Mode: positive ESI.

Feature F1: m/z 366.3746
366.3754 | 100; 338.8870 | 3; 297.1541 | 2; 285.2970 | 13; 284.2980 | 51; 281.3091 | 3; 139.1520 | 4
Tentative composition C24H48NO+. A better scan would help confirm this. It comes off at 8.6 min.

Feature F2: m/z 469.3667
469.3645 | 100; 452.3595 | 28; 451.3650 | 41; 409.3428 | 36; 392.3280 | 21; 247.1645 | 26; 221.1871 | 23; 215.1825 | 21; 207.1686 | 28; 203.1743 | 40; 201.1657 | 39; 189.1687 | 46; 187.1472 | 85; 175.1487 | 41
Tentative composition C31H49O3+. Some main peaks are unassigned, so the spectrum may be mixed. It comes off at 7.9 min.

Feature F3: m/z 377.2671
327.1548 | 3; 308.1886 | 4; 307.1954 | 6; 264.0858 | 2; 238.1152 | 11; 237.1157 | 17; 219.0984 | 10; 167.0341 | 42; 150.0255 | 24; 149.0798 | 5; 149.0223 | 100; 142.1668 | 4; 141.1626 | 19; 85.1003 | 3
Tentative composition C23H37O4+. A better scan would help confirm this. It comes off at 8.0 min.
Assigned peaks: m/z 141.1626 C10H21+; m/z 149.0223 C8H5O3+; m/z 149.0798 C6H13O4+; m/z 167.0341 C8H7O4+
Possible structures for C23H36O4 [M+H]+ (probability): 0.18 2-O-decyl 1-O-pentyl benzene-1,2-dicarboxylate, CCCCCCCCCCOC(=O)c1ccccc1C(=O)OCCCCC; 0.03 CCCCCOC(=O)c1ccccc1C(=O)OC(CC)CCC(CC)CC; 0.03 1-O-decyl 2-O-(3-methylbutyl) benzene-1,2-dicarboxylate, CCCCCCCCCCOC(=O)c1ccccc1C(=O)OCCC(C)C; 0.03 2-O-decan-2-yl 1-O-pentyl benzene-1,2-dicarboxylate, CCCCCCCCC(C)OC(=O)c1ccccc1C(=O)OCCCCC; 0.73 something else

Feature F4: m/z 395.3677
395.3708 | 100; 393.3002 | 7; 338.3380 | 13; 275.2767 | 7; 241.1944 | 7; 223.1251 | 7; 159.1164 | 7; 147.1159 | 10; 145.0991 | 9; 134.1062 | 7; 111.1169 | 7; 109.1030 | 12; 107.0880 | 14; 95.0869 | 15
Small ions: 159.1164 C12H15+, 111.1169 C8H15+. It comes off at 8.3 min.

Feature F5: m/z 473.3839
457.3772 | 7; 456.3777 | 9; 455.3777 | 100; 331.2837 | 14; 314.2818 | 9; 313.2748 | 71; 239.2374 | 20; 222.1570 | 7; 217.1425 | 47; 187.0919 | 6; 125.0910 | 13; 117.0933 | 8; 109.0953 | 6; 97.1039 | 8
Tentative composition C27H53O6+. A better scan would help confirm this. It comes off at 7.7 min.
Assigned peaks: m/z 217.1425 C11H21O4+; m/z 239.2374 C16H31O+; m/z 313.2748 C19H37O3+; m/z 331.2837 C19H39O4+

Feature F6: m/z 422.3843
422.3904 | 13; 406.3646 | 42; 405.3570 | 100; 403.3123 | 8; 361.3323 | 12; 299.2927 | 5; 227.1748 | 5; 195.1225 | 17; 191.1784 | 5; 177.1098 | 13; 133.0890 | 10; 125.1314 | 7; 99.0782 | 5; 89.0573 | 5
C23H52NO5+; most likely C23H48O5 as [M+NH4]+. No structure assigned. A better scan would help confirm this. It comes off at 7.6 min.
Assigned peaks: m/z 125.1314 C9H17+; m/z 191.1784 C14H23+; m/z 195.1225 C8H19O5+; m/z 361.3323 C21H45O4+ (C2H7NO lost); m/z 405.3570 C23H49O5+ (NH3 lost)
Possible structures for C23H48O5 [M+NH4]+ (probability): 0.24 2-[2-[2-(2-pentadecoxyethoxy)ethoxy]ethoxy]ethanol, CCCCCCCCCCCCCCCOCCOCCOCCOCCO; 0.76 something else

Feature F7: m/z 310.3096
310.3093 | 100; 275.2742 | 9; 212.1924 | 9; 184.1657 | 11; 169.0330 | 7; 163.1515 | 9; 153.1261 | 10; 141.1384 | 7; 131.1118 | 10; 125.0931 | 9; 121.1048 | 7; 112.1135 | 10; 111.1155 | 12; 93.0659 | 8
C20H40NO+; most likely C20H39NO as [M+H]+. No structure assigned. It comes off at 7.8 min.

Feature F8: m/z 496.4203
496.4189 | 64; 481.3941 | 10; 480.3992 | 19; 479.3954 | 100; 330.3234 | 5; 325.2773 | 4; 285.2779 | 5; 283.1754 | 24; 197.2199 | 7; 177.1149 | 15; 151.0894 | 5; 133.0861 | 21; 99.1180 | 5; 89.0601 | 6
[M+NH4]+ of C26H54O7; a weak lead is 3,6,9,12,15,18-Hexaoxadotriacontan-1-ol, CCCCCCCCCCCCCCOCCOCCOCCOCCOCCOCCO or something close to it. Likely class: Organooxygen compounds. It comes off at 7.2 min.
Assigned peaks: m/z 99.1180 C7H15+; m/z 283.1754 C12H27O7+; m/z 479.3954 C26H55O7+ (NH3 lost)
Possible structures for C26H54O7 [M+NH4]+ (probability): 0.63 3,6,9,12,15,18-Hexaoxadotriacontan-1-ol, CCCCCCCCCCCCCCOCCOCCOCCOCCOCCOCCO; 0.37 something else

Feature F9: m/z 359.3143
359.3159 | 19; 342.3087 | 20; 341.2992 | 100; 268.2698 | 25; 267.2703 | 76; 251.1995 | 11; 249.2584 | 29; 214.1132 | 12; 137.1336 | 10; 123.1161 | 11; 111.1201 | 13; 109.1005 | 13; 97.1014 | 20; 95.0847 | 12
The ion is C21H43O4+. A better scan would help confirm this. It comes off at 7.7 min.

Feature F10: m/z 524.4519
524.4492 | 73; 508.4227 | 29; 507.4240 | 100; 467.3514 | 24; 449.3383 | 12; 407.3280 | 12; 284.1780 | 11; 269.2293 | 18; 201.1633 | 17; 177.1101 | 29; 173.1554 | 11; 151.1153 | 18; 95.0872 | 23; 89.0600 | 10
Tentative composition C28H62NO7+. A better scan would help confirm this. It comes off at 7.8 min.

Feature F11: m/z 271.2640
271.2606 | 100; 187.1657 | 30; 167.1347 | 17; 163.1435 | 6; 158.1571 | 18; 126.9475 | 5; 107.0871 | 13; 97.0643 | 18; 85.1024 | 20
Tentative composition C17H35O2+. A better scan would help confirm this. It comes off at 7.8 min.

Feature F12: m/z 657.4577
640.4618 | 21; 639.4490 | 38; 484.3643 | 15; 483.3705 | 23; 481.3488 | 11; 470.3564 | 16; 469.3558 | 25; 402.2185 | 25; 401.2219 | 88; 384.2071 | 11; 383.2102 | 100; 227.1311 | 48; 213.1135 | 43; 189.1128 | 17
The ion is C36H65O10+. A better scan would help confirm this. It comes off at 7.9 min.

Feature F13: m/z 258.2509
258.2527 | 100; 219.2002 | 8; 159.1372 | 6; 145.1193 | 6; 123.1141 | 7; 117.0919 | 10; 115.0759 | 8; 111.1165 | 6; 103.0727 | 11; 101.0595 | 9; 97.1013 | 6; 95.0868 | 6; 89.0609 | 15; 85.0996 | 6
Unknown. It comes off at 7.5 min.

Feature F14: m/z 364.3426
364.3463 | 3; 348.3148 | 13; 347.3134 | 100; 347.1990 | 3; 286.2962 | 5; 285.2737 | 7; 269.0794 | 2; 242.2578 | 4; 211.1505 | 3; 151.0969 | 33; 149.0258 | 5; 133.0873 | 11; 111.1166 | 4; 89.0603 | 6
[M+NH4]+ of C20H42O4; a weak lead is 2-[2-(2-tetradecoxyethoxy)ethoxy]ethanol, CCCCCCCCCCCCCCOCCOCCOCCO or something close to it. Likely class: Organooxygen compounds. It comes off at 7.3 min.
Assigned peaks: m/z 151.0969 C6H15O4+; m/z 347.3134 C20H43O4+ (NH3 lost)
Possible structures for C20H42O4 [M+NH4]+ (probability): 0.67 2-[2-(2-tetradecoxyethoxy)ethoxy]ethanol, CCCCCCCCCCCCCCOCCOCCOCCO; 0.33 something else

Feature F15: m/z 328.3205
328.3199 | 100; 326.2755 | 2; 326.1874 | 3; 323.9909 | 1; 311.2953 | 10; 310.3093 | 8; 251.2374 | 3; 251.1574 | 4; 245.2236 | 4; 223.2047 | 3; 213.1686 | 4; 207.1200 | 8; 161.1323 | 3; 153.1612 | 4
The ion is C20H42NO2+. It comes off at 7.4 min.

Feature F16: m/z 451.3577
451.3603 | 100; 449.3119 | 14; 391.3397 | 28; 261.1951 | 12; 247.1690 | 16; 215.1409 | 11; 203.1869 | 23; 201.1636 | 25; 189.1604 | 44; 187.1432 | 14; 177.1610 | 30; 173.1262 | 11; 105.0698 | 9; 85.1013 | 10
Tentative composition C31H47O2+. It comes off at 7.9 min.

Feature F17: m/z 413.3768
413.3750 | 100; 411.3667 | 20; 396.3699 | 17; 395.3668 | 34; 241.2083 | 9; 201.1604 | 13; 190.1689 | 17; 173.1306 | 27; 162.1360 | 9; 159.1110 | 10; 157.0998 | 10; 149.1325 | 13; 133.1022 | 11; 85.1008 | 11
The ion is C29H49O+. It comes off at 8.3 min.

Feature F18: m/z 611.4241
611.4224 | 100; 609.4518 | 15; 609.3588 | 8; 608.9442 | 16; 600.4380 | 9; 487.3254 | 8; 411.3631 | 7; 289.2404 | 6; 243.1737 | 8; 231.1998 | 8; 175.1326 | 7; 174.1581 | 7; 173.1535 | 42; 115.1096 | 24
Unassigned. It comes off at 8.4 min.

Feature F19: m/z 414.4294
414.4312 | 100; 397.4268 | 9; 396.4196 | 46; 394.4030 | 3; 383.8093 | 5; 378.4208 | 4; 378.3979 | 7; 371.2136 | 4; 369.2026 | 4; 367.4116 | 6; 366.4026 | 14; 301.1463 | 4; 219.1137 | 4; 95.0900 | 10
Tentative composition C26H56NO2+. It comes off at 7.5 min.
Assigned peaks: m/z 396.4196 C26H54NO+ (H2O lost); m/z 414.4312 precursor

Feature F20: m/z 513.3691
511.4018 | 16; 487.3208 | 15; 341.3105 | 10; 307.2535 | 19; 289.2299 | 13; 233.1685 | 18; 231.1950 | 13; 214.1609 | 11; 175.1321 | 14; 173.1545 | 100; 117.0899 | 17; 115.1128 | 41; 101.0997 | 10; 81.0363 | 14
Small ions: 173.1545 C10H21O2+, 115.1128 C7H15O+. It comes off at 8.0 min.

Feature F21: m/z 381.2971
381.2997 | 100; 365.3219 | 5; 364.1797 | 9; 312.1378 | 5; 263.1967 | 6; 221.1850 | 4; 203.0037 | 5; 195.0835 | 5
The ion is C21H42NaO4+. Another ion of the same compound would help confirm this. It comes off at 7.7 min.

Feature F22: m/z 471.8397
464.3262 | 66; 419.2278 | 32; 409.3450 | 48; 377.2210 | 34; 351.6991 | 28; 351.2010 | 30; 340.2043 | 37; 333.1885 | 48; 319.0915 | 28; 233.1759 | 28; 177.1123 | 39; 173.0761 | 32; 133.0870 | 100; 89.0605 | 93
Small ions: 89.0605 C4H9O2+. It comes off at 7.7 min.

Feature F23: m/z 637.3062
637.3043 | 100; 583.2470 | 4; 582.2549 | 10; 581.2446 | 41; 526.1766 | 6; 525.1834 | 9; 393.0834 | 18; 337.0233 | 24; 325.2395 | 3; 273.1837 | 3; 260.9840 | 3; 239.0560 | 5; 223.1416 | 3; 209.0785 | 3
Tentative composition C23H46N6NaO13+. A better scan would help confirm this. It comes off at 7.4 min.
Assigned peaks: m/z 223.1416 C10H20N2NaO2+; m/z 582.2549 C20H41N5NaO13+ (C3H5N lost); m/z 637.3043 precursor
Possible structures for C23H46N6O13 [M+Na]+ (probability): 0.14 Neomycin, NCC1OC(OC2C(CO)OC(OC3C(O)C(N)CC(N)C3OC3OC(CN)C(O)C(O)C3N)C2O)C(N)C(O)C1O; 0.86 something else

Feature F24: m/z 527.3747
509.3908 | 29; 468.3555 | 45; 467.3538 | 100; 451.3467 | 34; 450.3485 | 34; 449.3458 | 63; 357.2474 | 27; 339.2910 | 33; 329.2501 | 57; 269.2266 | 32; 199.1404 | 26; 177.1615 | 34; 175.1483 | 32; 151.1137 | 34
Tentative composition C33H51O5+. It comes off at 7.8 min.

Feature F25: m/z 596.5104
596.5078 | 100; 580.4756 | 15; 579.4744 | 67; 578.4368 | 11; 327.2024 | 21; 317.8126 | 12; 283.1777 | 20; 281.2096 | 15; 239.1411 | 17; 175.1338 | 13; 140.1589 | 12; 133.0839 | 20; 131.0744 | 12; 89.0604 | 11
Tentative composition C32H70NO8+. A better scan would help confirm this. It comes off at 8.3 min.

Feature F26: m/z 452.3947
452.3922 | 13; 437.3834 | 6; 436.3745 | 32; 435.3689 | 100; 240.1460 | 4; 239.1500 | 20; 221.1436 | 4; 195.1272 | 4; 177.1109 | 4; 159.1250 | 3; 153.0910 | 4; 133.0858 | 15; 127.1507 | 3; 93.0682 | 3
[M+NH4]+ of C24H50O6; a weak lead is CCCCCCCCCCCCCCOCCOCCOCCOCCOCCO or something close to it. Likely class: Organooxygen compounds. It comes off at 7.2 min.
Assigned peaks: m/z 239.1500 C10H23O6+; m/z 435.3689 C24H51O6+ (NH3 lost); m/z 452.3922 precursor
Possible structures for C24H50O6 [M+NH4]+ (probability): 0.50 CCCCCCCCCCCCCCOCCOCCOCCOCCOCCO; 0.50 something else

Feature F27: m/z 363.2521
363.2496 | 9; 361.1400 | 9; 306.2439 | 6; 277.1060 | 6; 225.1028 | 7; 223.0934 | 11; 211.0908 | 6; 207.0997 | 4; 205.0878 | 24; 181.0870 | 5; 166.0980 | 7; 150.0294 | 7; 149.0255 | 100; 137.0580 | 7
Tentative composition C22H35O4+. A better scan would help confirm this. Some main peaks are unassigned, so the spectrum may be mixed. It comes off at 7.9 min.

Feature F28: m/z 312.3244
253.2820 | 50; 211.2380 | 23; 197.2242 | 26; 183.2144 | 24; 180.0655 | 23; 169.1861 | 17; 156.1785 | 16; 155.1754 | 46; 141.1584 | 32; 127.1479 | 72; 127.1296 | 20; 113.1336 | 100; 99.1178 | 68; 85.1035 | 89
Tentative composition C20H42NO+. A better scan would help confirm this. Some main peaks are unassigned, so the spectrum may be mixed. It comes off at 8.4 min.

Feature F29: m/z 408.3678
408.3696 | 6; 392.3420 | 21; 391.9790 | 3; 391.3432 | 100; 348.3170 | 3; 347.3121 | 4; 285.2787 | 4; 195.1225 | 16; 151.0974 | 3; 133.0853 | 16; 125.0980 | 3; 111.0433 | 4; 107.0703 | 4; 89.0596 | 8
[M+NH4]+ of C22H46O5; a weak lead is 2-[2-[2-(2-tetradecoxyethoxy)ethoxy]ethoxy]ethanol, CCCCCCCCCCCCCCOCCOCCOCCOCCO or something close to it. Likely class: Organooxygen compounds. It comes off at 7.3 min.
Assigned peaks: m/z 107.0703 C4H11O3+; m/z 195.1225 C8H19O5+; m/z 391.3432 C22H47O5+ (NH3 lost); m/z 408.3696 precursor
Possible structures for C22H46O5 [M+NH4]+ (probability): 0.61 2-[2-[2-(2-tetradecoxyethoxy)ethoxy]ethoxy]ethanol, CCCCCCCCCCCCCCOCCOCCOCCOCCO; 0.39 something else

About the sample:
Species: Homo sapiens
Mass spectrometer: maXis
Preparation in this study: Skin swabs extracted and analysed by untargeted LC-MS/MS on a maXis QTOF instrument.
Material: skin swab
Clinical group: healthy
Data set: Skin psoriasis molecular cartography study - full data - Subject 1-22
